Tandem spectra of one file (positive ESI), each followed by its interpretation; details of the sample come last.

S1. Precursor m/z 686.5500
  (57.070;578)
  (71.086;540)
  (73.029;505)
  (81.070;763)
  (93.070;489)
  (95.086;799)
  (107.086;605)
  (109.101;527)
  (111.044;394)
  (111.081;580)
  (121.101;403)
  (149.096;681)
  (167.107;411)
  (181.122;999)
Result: Fragments with one fitting formula: 111.081 C7H11O+, 111.044 C6H7O2+, 109.101 C8H13+, 107.086 C8H11+, 95.086 C7H11+, 93.070 C7H9+, 81.070 C6H9+, 73.029 C3H5O2+, 71.086 C5H11+, 57.070 C4H9+. Ranked ion formulas (unconfirmed): C46H72NO3+ 0.47. Observed at 6.6 min.

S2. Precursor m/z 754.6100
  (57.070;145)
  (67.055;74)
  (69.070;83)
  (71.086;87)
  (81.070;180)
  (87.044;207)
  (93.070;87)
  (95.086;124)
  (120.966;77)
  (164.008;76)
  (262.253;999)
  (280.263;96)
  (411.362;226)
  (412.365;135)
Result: Fragments with one fitting formula: 95.086 C7H11+, 93.070 C7H9+, 87.044 C4H7O2+, 81.070 C6H9+, 71.086 C5H11+, 69.070 C5H9+, 67.055 C5H7+, 57.070 C4H9+. Observed at 7.7 min.

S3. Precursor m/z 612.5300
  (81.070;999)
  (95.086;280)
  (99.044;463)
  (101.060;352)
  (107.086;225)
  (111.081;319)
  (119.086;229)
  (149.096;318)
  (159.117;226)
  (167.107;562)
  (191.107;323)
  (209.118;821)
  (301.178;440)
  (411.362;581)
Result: Fragments with one fitting formula: 159.117 C12H15+, 119.086 C9H11+, 111.081 C7H11O+, 107.086 C8H11+, 101.060 C5H9O2+, 99.044 C5H7O2+, 95.086 C7H11+, 81.070 C6H9+. Ranked ion formulas (unconfirmed): C35H70N3O5+ 0.09. Observed at 7.3 min.

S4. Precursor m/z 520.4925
  (57.070;201) = C4H9+
  (71.086;218) = C5H11+
  (85.101;163) = C6H13+
  (89.060;999)
  (95.086;57) = C7H11+
  (107.070;56) = C4H11O3+
  (133.086;421)
  (151.097;69) = C6H15O4+
  (177.113;92)
  (195.123;329) = C8H19O5+
  (264.269;38)
  (265.271;69)
  (447.348;61)
  (503.466;190) = C30H63O5+
Result: Tentatively 2-[2-[2-(2-docosoxyethoxy)ethoxy]ethoxy]ethanol, CCCCCCCCCCCCCCCCCCCCCCOCCOCCOCCOCCO or a related isomer (C30H62O5, [M+NH4]+). Class: Organooxygen compounds. Estimated probability 0.56. Observed at 7.3 min.
Chance of each structure for C30H62O5 [M+NH4]+: 0.56 2-[2-[2-(2-docosoxyethoxy)ethoxy]ethoxy]ethanol, CCCCCCCCCCCCCCCCCCCCCCOCCOCCOCCOCCO; 0.44 something else

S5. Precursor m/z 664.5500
  (59.050;481) = C3H7O+
  (87.044;999) = C4H7O2+
  (95.086;191) = C7H11+
  (99.044;175) = C5H7O2+
  (127.112;186) = C8H15O+
  (133.101;258)
  (151.112;205) = C10H15O+
  (153.091;196) = C9H13O2+
  (165.092;224) = C10H13O2+
  (167.107;215) = C10H15O2+
  (183.102;649) = C10H15O3+
  (195.102;319) = C11H15O3+
  (277.179;228) = C15H26NaO3+
  (295.191;206) = C17H27O4+
Result: Best ion formula, uncertain: C38H75NNaO6+. This ion alone may not settle the call. Estimated probability 0.52. Observed at 7.5 min.

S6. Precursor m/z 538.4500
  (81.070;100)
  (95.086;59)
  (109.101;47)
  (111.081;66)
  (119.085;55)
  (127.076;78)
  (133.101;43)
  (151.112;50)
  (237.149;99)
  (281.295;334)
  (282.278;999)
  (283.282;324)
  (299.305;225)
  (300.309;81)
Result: Fragments with one fitting formula: 127.076 C7H11O2+, 119.085 C9H11+, 111.081 C7H11O+, 95.086 C7H11+, 81.070 C6H9+. Observed at 6.9 min.

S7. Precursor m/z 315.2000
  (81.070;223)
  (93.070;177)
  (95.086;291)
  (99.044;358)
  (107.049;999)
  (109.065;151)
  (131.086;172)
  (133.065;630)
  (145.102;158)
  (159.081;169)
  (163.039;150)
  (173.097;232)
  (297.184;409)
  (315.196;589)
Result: Fragments with one fitting formula: 109.065 C7H9O+, 107.049 C7H7O+, 99.044 C5H7O2+, 95.086 C7H11+, 93.070 C7H9+, 81.070 C6H9+. Observed at 2.8 min.

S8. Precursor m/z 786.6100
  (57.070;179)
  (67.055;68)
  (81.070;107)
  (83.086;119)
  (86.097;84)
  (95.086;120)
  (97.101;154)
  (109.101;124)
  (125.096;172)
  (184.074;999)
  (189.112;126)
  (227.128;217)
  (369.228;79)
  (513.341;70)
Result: Fragments with one fitting formula: 109.101 C8H13+, 97.101 C7H13+, 95.086 C7H11+, 86.097 C5H12N+, 83.086 C6H11+, 81.070 C6H9+, 67.055 C5H7+, 57.070 C4H9+. Observed at 7.3 min.

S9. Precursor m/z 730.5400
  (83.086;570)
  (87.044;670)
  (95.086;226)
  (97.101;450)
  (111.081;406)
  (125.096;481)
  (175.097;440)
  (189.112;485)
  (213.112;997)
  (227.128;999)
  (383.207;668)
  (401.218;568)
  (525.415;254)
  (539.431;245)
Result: Ranked ion formulas (unconfirmed): C40H77NO8P+ 0.54. If right, neutral C40H76NO8P, [M+H]+. Assuming C40H77NO8P+: fragment formulas: 227.128 C12H19O4+, 213.112 C11H17O4+, 189.112 C9H17O4+, 175.097 C8H15O4+, 111.081 C7H11O+, 97.101 C7H13+, 95.086 C7H11+, 87.044 C4H7O2+, 83.086 C6H11+. Observed at 6.3 min.

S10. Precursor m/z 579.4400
  (81.070;326) = C6H9+
  (83.086;173) = C6H11+
  (93.070;207) = C7H9+
  (95.086;372) = C7H11+
  (105.070;199) = C8H9+
  (107.086;311) = C8H11+
  (109.101;240) = C8H13+
  (119.086;287) = C9H11+
  (121.101;216)
  (133.101;194)
  (147.117;182) = C11H15+
  (203.180;187) = C15H23+
  (561.430;220) = C38H57O3+
  (579.439;999) = precursor
Result: Ion formula C38H59O4+; adduct and structure open. This scan alone may not settle the call. Estimated probability 0.96. Observed at 6.0 min.

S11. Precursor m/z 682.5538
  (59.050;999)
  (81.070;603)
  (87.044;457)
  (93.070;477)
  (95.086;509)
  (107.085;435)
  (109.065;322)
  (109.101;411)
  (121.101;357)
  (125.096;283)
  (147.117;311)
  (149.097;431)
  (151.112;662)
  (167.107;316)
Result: Fragments with one fitting formula: 151.112 C10H15O+, 147.117 C11H15+, 109.101 C8H13+, 109.065 C7H9O+, 107.085 C8H11+, 95.086 C7H11+, 93.070 C7H9+, 87.044 C4H7O2+, 81.070 C6H9+, 59.050 C3H7O+. Ranked ion formulas (unconfirmed): C40H77NO5P+ 0.37. Observed at 7.6 min.

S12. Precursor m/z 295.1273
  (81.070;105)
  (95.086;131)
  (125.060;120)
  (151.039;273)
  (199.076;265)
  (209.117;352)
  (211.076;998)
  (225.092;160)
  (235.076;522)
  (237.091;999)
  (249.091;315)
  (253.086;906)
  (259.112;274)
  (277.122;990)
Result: Fragments with one fitting formula: 125.060 C7H9O2+, 95.086 C7H11+, 81.070 C6H9+. Observed at 2.4 min.

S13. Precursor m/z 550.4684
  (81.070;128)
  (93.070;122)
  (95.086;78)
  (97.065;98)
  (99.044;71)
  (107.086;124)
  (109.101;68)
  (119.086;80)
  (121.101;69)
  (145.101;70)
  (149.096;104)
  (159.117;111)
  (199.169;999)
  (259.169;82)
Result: Ranked ion formulas (unconfirmed): C30H64NO7+ 0.86. If right, neutral C30H60O7, [M+NH4]+. Assuming C30H64NO7+: fragment formulas: 259.169 C17H23O2+, 199.169 C12H23O2+, 159.117 C12H15+, 145.101 C11H13+, 119.086 C9H11+, 109.101 C8H13+, 107.086 C8H11+, 99.044 C5H7O2+, 97.065 C6H9O+, 95.086 C7H11+, 93.070 C7H9+, 81.070 C6H9+. Observed at 6.2 min.

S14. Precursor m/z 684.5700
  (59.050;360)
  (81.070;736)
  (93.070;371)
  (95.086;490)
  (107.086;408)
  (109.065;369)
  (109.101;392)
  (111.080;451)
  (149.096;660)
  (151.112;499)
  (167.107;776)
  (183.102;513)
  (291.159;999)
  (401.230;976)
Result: Fragments with one fitting formula: 151.112 C10H15O+, 111.080 C7H11O+, 109.101 C8H13+, 109.065 C7H9O+, 107.086 C8H11+, 95.086 C7H11+, 93.070 C7H9+, 81.070 C6H9+, 59.050 C3H7O+. Observed at 7.3 min.

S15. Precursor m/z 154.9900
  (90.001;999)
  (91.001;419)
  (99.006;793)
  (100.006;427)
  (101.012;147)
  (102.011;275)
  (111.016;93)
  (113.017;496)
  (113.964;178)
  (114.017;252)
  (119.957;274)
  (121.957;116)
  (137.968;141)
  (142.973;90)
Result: No annotation. Observed at 7.1 min.

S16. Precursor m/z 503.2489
  (85.029;66) = C4H5O2+
  (107.086;58) = C8H11+
  (121.101;48)
  (133.101;799)
  (135.081;56)
  (137.096;334) = C9H13O+
  (149.133;109) = C11H17+
  (151.112;73) = C10H15O+
  (165.128;175) = C11H17O+
  (173.133;59) = C13H17+
  (181.050;93) = C9H9O4+
  (191.143;523) = C13H19O+
  (209.154;999) = C13H21O2+
  (210.157;44)
Result: Tentatively CC1=C(C=CC(C)OC2OC(COC3OCC(O)C(O)C3O)C(O)C(O)C2O)C(C)(C)CC(=O)C1 or a related isomer (C24H38O11, [M+H]+). Class: Fatty Acyls. Estimated probability 0.51. Observed at 2.5 min.
Chance of each structure for C24H38O11 [M+H]+: 0.25 CC1=C(C=CC(C)OC2OC(COC3OCC(O)C(O)C3O)C(O)C(O)C2O)C(C)(C)CC(=O)C1; 0.07 CC1=CC(=O)CC(C)(C)C1C=CC(C)OC1OC(COC2OC(CO)C(O)C2O)C(O)C(O)C1O; 0.05 CC1=C(C=CC(C)OC2OC(CO)C(O)C(O)C2OC2OCC(O)(CO)C2O)C(C)(C)CC(=O)C1; 0.03 3-Oxo-alpha-ionol 9-[apiosyl-(1->6)-glucoside], CC1=CC(=O)CC(C)(C)C1C=CC(C)OC1OC(COC2OCC(O)(CO)C2O)C(O)C(O)C1O; 0.60 something else

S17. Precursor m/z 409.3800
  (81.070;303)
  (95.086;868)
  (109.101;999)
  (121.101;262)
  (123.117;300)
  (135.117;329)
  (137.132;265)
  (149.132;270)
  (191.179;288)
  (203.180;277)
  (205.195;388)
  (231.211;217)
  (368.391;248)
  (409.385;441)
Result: Fragments with one fitting formula: 149.132 C11H17+, 137.132 C10H17+, 123.117 C9H15+, 109.101 C8H13+, 95.086 C7H11+, 81.070 C6H9+. Ranked ion formulas (unconfirmed): C25H49N2O2+ 0.14. Observed at 7.6 min.

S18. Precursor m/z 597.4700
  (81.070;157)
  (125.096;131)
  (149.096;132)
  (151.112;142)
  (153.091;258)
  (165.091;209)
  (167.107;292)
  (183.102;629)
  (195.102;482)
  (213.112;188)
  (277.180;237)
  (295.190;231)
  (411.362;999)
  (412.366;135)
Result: Fragments with one fitting formula: 151.112 C10H15O+, 81.070 C6H9+. Observed at 6.5 min.

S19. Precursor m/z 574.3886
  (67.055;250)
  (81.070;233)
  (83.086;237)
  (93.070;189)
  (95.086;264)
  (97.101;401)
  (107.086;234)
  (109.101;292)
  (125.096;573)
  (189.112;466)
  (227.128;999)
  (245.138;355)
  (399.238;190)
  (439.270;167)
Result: Fragments with one fitting formula: 109.101 C8H13+, 107.086 C8H11+, 97.101 C7H13+, 95.086 C7H11+, 93.070 C7H9+, 83.086 C6H11+, 81.070 C6H9+, 67.055 C5H7+. Ranked ion formulas (unconfirmed): C30H57NO7P+ 0.27. Observed at 5.1 min.

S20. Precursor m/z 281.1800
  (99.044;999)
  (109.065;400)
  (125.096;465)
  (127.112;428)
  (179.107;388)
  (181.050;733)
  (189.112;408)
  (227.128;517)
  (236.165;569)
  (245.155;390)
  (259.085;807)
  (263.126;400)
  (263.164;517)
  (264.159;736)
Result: No annotation. Observed at 2.5 min.

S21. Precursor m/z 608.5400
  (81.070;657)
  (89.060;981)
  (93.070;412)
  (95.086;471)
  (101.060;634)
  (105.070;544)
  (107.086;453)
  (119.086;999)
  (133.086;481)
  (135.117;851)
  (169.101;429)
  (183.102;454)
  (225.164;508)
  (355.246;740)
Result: Fragments with one fitting formula: 169.101 C13H13+, 119.086 C9H11+, 107.086 C8H11+, 105.070 C8H9+, 101.060 C5H9O2+, 95.086 C7H11+, 93.070 C7H9+, 89.060 C4H9O2+, 81.070 C6H9+. Commonly read as 89.060 (polyethylene glycol unit), though other structures fit. Observed at 7.3 min.

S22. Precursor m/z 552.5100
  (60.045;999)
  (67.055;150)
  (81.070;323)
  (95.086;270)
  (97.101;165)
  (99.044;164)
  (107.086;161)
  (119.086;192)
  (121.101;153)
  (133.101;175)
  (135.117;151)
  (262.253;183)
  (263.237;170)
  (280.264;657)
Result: Fragments with one fitting formula: 119.086 C9H11+, 107.086 C8H11+, 99.044 C5H7O2+, 97.101 C7H13+, 95.086 C7H11+, 81.070 C6H9+, 67.055 C5H7+, 60.045 C2H6NO+. Ranked ion formulas (unconfirmed): C33H66N3O3+ 0.16. Observed at 6.4 min.

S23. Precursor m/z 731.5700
  (57.070;181) = C4H9+
  (67.055;127) = C5H7+
  (69.070;202) = C5H9+
  (81.070;212) = C6H9+
  (83.086;196) = C6H11+
  (95.086;235) = C7H11+
  (97.101;150) = C7H13+
  (121.101;136)
  (135.117;136)
  (184.073;999) = C5H15NO4P+
  (294.315;137) = C20H40N+
  (339.290;955) = C21H39O3+
  (340.293;406)
  (392.292;230) = C20H43NO4P+
Result: Best ion formula, uncertain: C40H80N2O7P+. This ion alone may not settle the call. Estimated probability 0.69. Observed at 7.7 min.

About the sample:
Source: Homo sapiens
Acquired on: Q Exactive
Run details: clinical group: healthy; material: vagina; method: C18 positive ESI, Q Exactive; extract: ethanol-water (9:1)
Study: Amerindians UrbanizationGradient
